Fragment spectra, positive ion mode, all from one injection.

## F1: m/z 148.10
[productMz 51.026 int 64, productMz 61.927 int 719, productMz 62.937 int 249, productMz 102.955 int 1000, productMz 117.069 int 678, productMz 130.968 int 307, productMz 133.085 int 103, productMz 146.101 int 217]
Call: Reads as inorganic or metal-containing ion. This scan alone may not settle the call. Elutes at 13.6 min.

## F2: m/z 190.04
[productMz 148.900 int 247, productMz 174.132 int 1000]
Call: Reads as inorganic or metal-containing ion. This scan alone may not settle the call. Elutes at 14.0 min.

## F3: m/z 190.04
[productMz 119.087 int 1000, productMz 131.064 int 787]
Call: Reads as inorganic or metal-containing ion. This scan alone may not settle the call. Elutes at 13.6 min.

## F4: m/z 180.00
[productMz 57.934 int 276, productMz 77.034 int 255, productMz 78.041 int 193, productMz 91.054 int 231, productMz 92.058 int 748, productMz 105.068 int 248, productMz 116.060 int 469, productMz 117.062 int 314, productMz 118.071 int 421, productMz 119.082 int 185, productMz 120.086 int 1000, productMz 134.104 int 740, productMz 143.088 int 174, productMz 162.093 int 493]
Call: Reads as inorganic or metal-containing ion. This scan alone may not settle the call. Elutes at 13.8 min.

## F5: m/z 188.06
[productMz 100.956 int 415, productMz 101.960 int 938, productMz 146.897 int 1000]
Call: Reads as inorganic or metal-containing ion. This scan alone may not settle the call. Elutes at 13.3 min.

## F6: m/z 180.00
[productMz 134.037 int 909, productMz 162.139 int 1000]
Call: Reads as inorganic or metal-containing ion. This scan alone may not settle the call. Elutes at 13.7 min.

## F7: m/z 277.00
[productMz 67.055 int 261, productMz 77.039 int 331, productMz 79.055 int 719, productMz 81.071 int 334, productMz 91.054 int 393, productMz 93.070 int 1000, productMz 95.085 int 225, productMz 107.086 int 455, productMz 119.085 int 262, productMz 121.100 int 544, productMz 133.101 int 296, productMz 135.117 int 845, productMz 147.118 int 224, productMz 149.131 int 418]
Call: Small ions: 91.054 C7H7+, 79.055 C6H7+, 77.039 C6H5+. Possible markers: 91.054 (benzyl or tropylium). Elutes at 13.6 min.

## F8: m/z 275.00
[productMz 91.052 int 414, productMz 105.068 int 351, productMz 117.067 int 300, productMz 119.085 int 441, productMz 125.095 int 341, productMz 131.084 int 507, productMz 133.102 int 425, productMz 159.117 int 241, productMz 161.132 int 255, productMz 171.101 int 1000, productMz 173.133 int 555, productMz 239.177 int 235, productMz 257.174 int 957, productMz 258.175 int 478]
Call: Unknown. Elutes at 13.3 min.

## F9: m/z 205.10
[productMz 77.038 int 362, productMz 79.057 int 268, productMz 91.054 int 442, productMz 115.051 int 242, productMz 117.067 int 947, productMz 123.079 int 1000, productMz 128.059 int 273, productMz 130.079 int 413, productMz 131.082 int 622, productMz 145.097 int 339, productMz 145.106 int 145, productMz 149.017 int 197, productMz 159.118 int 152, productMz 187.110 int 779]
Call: Small ions: 145.097 C6H13N2O2+, 131.082 C5H11N2O2+, 91.054 C7H7+. Possible markers: 91.054 (benzyl or tropylium). Elutes at 13.8 min.

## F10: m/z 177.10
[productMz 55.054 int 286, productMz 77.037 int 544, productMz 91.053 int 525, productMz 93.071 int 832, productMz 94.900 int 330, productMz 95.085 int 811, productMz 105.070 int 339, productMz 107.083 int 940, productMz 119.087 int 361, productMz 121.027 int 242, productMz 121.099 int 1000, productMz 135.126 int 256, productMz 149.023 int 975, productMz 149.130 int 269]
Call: Small ions: 95.085 C7H11+. Elutes at 13.3 min.

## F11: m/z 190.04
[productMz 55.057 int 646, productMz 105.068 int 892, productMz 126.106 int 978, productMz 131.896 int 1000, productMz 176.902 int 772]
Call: Reads as inorganic or metal-containing ion. This scan alone may not settle the call. Elutes at 13.3 min.

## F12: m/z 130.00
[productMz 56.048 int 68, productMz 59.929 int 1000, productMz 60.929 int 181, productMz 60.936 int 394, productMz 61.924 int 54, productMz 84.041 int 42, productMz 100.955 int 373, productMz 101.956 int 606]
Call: Reads as inorganic or metal-containing ion. Elutes at 13.6 min.

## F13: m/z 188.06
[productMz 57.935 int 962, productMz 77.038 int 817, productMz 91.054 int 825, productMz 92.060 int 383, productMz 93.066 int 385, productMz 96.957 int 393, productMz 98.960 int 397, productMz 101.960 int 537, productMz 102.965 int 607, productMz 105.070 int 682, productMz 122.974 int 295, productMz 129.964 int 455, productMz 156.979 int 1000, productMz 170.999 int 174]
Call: Reads as inorganic or metal-containing ion. This scan alone may not settle the call. Elutes at 13.6 min.

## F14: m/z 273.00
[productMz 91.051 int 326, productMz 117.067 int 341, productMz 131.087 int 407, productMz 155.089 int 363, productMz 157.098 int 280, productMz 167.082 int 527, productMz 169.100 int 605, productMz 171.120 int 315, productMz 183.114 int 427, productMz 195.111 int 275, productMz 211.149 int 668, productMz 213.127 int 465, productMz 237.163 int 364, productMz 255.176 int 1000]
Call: Reads as inorganic or metal-containing ion. This scan alone may not settle the call. Elutes at 13.8 min.

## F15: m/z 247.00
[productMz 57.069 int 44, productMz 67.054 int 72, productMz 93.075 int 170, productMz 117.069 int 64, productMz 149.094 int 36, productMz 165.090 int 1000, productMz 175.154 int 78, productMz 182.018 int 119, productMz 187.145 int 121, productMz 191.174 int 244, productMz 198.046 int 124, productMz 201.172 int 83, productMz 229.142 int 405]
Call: Reads as inorganic or metal-containing ion. This scan alone may not settle the call. Elutes at 13.6 min.

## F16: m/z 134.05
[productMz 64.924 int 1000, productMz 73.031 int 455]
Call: Reads as inorganic or metal-containing ion. This scan alone may not settle the call. Elutes at 14.0 min.

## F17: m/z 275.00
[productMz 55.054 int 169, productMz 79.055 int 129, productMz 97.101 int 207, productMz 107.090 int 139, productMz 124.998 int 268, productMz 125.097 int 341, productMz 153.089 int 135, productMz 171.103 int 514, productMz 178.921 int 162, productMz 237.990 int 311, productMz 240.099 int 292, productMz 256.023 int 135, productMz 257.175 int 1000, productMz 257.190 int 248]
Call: Small ions: 55.054 C4H7+. Elutes at 13.7 min.

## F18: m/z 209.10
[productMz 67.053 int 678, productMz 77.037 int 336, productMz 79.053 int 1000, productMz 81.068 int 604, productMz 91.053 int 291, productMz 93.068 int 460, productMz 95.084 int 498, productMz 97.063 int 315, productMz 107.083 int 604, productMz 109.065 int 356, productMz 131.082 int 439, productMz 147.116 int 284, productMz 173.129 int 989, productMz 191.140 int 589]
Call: Reads as inorganic or metal-containing ion. This scan alone may not settle the call. Elutes at 13.6 min.

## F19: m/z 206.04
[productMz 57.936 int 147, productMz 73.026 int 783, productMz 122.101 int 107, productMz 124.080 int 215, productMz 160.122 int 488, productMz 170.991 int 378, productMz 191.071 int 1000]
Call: Reads as inorganic or metal-containing ion. This scan alone may not settle the call. Elutes at 13.4 min.

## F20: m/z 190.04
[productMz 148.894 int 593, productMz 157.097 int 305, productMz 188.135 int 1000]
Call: Reads as inorganic or metal-containing ion. This scan alone may not settle the call. Elutes at 13.5 min.

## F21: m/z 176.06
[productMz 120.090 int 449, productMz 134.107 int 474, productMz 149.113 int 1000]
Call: Reads as inorganic or metal-containing ion. This scan alone may not settle the call. Elutes at 13.9 min.

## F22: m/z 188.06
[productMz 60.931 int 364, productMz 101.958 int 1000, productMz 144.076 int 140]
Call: Reads as inorganic or metal-containing ion. This scan alone may not settle the call. Elutes at 13.9 min.

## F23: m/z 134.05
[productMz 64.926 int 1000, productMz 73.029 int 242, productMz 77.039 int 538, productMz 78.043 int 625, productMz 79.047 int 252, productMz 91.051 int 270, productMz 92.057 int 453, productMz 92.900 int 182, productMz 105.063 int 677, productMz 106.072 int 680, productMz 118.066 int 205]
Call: Reads as inorganic or metal-containing ion. This scan alone may not settle the call. Elutes at 13.8 min.

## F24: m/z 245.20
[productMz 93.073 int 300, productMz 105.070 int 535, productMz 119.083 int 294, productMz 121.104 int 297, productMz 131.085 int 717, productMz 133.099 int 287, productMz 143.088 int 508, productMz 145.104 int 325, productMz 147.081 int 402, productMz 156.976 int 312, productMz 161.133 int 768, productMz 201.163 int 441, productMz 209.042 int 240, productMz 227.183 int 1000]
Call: Reads as inorganic or metal-containing ion. This scan alone may not settle the call. Elutes at 13.3 min.

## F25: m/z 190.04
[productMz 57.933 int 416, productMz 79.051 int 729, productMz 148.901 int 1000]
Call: Reads as inorganic or metal-containing ion. This scan alone may not settle the call. Elutes at 13.7 min.

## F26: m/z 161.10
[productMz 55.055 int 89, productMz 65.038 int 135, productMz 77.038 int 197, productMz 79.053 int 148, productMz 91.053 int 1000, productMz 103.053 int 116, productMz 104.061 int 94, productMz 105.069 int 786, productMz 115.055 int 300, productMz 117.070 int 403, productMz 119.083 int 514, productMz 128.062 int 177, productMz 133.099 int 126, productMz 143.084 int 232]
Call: No confident match or formula. Elutes at 13.7 min.

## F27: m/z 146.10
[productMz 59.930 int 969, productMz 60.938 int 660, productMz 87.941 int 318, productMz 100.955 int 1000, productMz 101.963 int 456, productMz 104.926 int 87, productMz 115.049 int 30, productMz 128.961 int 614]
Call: Reads as inorganic or metal-containing ion. Elutes at 13.6 min.

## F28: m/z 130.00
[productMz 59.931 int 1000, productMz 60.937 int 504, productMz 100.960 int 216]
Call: Reads as inorganic or metal-containing ion. This scan alone may not settle the call. Elutes at 13.9 min.

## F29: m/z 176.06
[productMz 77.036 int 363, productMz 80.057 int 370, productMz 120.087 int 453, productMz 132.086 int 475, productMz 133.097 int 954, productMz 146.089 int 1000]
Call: Reads as inorganic or metal-containing ion. This scan alone may not settle the call. Elutes at 13.8 min.

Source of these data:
Species: Mus musculus
MS platform: ABI Sciex 5600 TripleTOF
Study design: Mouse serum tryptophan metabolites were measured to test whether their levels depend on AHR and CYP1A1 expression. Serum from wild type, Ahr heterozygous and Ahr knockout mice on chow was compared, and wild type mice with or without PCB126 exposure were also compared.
Treatment: none (chow diet)
Material: serum
Genotype: wild type
Sample: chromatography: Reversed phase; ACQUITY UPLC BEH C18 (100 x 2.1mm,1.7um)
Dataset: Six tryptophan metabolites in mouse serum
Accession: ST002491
